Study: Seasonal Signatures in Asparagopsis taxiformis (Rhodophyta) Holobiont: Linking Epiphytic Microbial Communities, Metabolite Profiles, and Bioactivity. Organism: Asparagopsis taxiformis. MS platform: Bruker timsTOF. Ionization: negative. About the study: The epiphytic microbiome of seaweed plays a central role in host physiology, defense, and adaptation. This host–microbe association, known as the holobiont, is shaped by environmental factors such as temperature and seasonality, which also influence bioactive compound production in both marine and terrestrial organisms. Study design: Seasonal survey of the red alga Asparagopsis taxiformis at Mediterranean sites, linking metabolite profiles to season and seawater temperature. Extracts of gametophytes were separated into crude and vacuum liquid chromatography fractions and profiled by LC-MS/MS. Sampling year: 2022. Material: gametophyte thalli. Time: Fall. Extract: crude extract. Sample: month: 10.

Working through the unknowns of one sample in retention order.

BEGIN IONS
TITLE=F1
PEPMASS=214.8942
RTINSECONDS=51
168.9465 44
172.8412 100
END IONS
Reads as inorganic or metal-containing ion. This scan alone may not settle the call. (p = 0.78)

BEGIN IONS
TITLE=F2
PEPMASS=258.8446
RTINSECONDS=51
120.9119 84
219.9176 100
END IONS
Reads as inorganic or metal-containing ion. This scan alone may not settle the call. (p = 0.78)

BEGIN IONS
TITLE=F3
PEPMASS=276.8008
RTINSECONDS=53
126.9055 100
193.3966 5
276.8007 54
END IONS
Reads as inorganic or metal-containing ion. This scan alone may not settle the call. (p = 0.72)

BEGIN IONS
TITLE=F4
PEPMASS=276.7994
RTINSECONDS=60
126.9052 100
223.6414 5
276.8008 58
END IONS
Reads as inorganic or metal-containing ion. This scan alone may not settle the call. (p = 0.78)

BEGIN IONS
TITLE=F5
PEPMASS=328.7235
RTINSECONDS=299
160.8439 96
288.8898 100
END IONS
Reads as inorganic or metal-containing ion. This scan alone may not settle the call. (p = 0.78)

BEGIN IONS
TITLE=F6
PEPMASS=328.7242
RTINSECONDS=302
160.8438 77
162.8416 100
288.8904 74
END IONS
Reads as inorganic or metal-containing ion. This scan alone may not settle the call. (p = 0.78)

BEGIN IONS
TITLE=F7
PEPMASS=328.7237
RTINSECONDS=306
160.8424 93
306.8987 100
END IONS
Reads as inorganic or metal-containing ion. This scan alone may not settle the call. (p = 0.78)

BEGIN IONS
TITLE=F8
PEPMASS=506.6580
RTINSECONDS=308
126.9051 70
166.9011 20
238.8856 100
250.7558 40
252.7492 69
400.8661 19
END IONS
Reads as inorganic or metal-containing ion. (p = 0.80)

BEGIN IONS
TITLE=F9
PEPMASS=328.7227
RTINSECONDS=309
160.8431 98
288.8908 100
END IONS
Reads as inorganic or metal-containing ion. This scan alone may not settle the call. (p = 0.78)

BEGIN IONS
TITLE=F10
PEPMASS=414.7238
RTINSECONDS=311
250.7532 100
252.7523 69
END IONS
Reads as inorganic or metal-containing ion. (p = 0.80)

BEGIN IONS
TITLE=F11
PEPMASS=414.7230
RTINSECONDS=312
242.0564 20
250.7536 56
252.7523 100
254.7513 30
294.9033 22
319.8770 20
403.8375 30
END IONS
Reads as inorganic or metal-containing ion. (p = 0.80)

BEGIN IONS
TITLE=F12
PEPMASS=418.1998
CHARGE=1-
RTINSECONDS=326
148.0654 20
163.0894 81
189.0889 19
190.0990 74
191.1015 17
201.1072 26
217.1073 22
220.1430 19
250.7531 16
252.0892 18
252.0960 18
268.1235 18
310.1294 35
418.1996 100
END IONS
Tentative composition C22H24N7O2-. This scan alone may not settle the call.

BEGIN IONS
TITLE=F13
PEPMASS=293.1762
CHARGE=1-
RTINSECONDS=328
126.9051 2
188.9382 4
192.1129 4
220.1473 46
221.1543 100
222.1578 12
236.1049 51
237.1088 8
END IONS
Tentatively CC(C)(C)C1=CC(O)(CCC(=O)O)C=C(C(C)(C)C)C1=O or a related isomer (C17H26O4, [M-H]-). (p = 0.51).
Candidates for C17H26O4 [M-H]-, with the chance of each: CC(C)(C)C1=CC(O)(CCC(=O)O)C=C(C(C)(C)C)C1=O, p=0.44 | 2-(3,5-ditert-butyl-4-hydroxyphenoxy)propanoic acid, CC(Oc1cc(C(C)(C)C)c(O)c(C(C)(C)C)c1)C(=O)O, p=0.10 | none of these, p=0.46
Peaks: 236.1049 = C13H16O4-• | 221.1543 = C14H21O2- loss of C3H4O2 | 220.1473 = C14H20O2-•

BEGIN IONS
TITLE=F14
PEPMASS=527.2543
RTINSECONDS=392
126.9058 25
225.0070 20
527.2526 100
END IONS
Composition C23H43O11S-; not identified further. This scan alone may not settle the call.

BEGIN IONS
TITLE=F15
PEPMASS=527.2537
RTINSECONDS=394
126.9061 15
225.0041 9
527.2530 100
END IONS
Composition C23H43O11S-; not identified further. This scan alone may not settle the call.
